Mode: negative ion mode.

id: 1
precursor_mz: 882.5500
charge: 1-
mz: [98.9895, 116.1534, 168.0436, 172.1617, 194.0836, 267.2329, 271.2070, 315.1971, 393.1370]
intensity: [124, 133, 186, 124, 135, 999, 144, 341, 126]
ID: [M+HCOO]- of C46H80NO10P; a weak lead is CCCCCCC=CCCCCCCCCCC(=O)OCC(COP(=O)([O-])OCC[N+](C)(C)C)OC(=O)CCCC=CCC1C=CC(=O)C1C=CC(O)CCCCC or something close to it. (p = 0.50). tR 5.1 min. Energy setting: 30.
Peak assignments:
- m/z 393.1370 C26H19NO3-•
- m/z 315.1971 C20H27O3-
- m/z 271.2070 C19H27O-
- m/z 267.2329 C17H31O2-
- m/z 168.0436 C4H11NO4P-

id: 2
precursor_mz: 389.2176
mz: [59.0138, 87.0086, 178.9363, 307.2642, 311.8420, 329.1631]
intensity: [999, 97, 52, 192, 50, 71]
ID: The ion is C19H33O8-. A better scan would help confirm this. (p = 0.98) The spectrum may be mixed. tR 5.1 min. Energy setting: 30.
Peak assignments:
- m/z 87.0086 C3H3O3-
- m/z 59.0138 C2H3O2-

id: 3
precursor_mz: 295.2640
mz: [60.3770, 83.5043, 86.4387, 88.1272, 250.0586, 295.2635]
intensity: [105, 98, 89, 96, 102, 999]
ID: Ion formula probably C19H35O2-. A better scan would help confirm this. The spectrum may be mixed. tR 5.2 min. Energy setting: 30.

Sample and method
Organism: Caenorhabditis elegans
Instrument: Thermo Orbitrap ID-X Tribrid
Study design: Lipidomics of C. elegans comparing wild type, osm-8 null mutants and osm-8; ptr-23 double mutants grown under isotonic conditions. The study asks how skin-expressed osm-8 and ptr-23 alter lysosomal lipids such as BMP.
Sample: genotype: wild type; material: whole worms (day 1 adults); medium: NGM plates with OP50, 51 mM NaCl; time: day 1 adult; method: negative mode lipidomics, C18
Project: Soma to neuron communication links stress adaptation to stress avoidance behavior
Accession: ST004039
